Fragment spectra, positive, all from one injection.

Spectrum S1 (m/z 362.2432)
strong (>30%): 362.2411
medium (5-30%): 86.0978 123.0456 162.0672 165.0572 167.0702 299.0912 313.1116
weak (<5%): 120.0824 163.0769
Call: No confident match or formula. RT 121 s.

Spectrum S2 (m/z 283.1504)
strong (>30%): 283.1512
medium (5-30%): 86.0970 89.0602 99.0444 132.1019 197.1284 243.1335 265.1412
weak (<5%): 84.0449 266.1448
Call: Losses from the precursor: H2O to 265.1412. Low-mass fragments fit 132.1019 C6H14NO2+, 99.0444 C5H7O2+, 89.0602 C4H9O2+, 86.0970 C5H12N+. Commonly read as 89.0602 (polyethylene glycol unit), 86.0970 (leucine or isoleucine immonium), though other structures fit. RT 122 s.

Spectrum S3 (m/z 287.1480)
strong (>30%): 107.0494 [C7H7O+] 163.0752 167.0702 [C9H11O3+] 195.1016 [C11H15O3+ (loss of C3H8O3)] 213.1120 [C11H17O4+ (loss of C3H6O2)]
medium (5-30%): 123.0443 [C7H7O2+] 135.0440 [C8H7O2+] 135.0804 [C9H11O+] 139.0390 [C7H7O3+] 168.0762
Call: C14H23O6+; most likely C14H22O6 as [M+H]+. No structure assigned. Estimated probability 0.87. RT 122 s.
Structure candidates for C14H22O6 [M+H]+, most likely first: COc1cc(CCCO)cc(OC)c1OC(CO)CO 0.14 | not listed 0.86

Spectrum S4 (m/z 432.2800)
strong (>30%): 89.0602 [C4H9O2+] 133.0860 [C6H13O3+]
medium (5-30%): 87.0446 [C4H7O2+] 134.0893 177.1120 [C8H17O4+] 415.2534 [C18H39O10+ (loss of NH3)] 416.2570
weak (<5%): 90.0635 221.1381 371.2273
Call: Likely Nonaethylene glycol, OCCOCCOCCOCCOCCOCCOCCOCCOCCO (C18H38O10, [M+NH4]+). Estimated probability 0.88. RT 122 s.
Structure candidates for C18H38O10 [M+NH4]+, most likely first: Nonaethylene glycol, OCCOCCOCCOCCOCCOCCOCCOCCOCCO 0.88 | not listed 0.12

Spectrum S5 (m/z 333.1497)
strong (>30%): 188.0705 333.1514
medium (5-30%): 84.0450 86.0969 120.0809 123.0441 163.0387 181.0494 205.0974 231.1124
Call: Low-mass fragments fit 123.0441 C7H7O2+, 120.0809 C8H10N+, 86.0969 C5H12N+, 84.0450 C4H6NO+. Commonly read as 120.0809 (phenylalanine immonium), 86.0969 (leucine or isoleucine immonium), 84.0450 (glutamate or glutamine fragment), though other structures fit. RT 123 s.

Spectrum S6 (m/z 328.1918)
strong (>30%): 89.0602 136.0757 [C8H10NO+]
medium (5-30%): 86.0970 [C5H12N+] 133.0860 169.1359 177.1120 197.1287 200.1027 230.1386 283.1747
Call: Tentative composition C20H26NO3+. The call may need more than this one scan. Estimated probability 0.53. RT 123 s.

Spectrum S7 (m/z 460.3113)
strong (>30%): 89.0602 [C4H9O2+] 133.0859 [C6H13O3+] 177.1120 [C8H17O4+] 415.2534 [C18H39O10+ (loss of C2H7N)]
medium (5-30%): 87.0445 [C4H7O2+] 90.0635 134.0893 221.1381 [C10H21O5+] 416.2568 460.3111 [precursor]
Call: [M+NH4]+ of C20H42O10; best candidate, uncertain: PEG-10EO, CCOCCOCCOCCOCCOCCOCCOCCOCCOCCO. Likely class: Organooxygen compounds. Estimated probability 0.55. RT 124 s.
Structure candidates for C20H42O10 [M+NH4]+, most likely first: PEG-10EO, CCOCCOCCOCCOCCOCCOCCOCCOCCOCCO 0.55 | not listed 0.45

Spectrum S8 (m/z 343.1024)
strong (>30%): 181.0493 [C9H9O4+]
medium (5-30%): 81.0340 [C5H5O+] 89.0602 [C4H9O2+] 133.0859 [C6H13O3+] 140.0467 163.0753 [C10H11O2+] 177.1122 182.0527 325.0975 327.2007
Call: [M+H-H2O]+ of C15H20O10; a weak lead is COc1cc(C(=O)OCC2OC(O)C(O)C(O)C2O)cc(OC)c1O or something close to it. Estimated probability 0.51. RT 125 s.
Structure candidates for C15H20O10 [M+H-H2O]+, most likely first: COc1cc(C(=O)OCC2OC(O)C(O)C(O)C2O)cc(OC)c1O 0.38 | Benzoic acid + 1O, 2MeO, O-Hex, COc1cc(C(=O)OC2OC(CO)C(O)C(O)C2O)cc(OC)c1O 0.09 | not listed 0.53

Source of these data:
Listed for the study as a whole: Homo sapiens, environmental samples
MS platform: Orbitrap (Q-Exactive)
Preparation in this study: Swab samples analysed by untargeted LC-MS/MS on a Q-Exactive Orbitrap.
Study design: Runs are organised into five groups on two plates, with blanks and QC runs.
Material: swab
MassIVE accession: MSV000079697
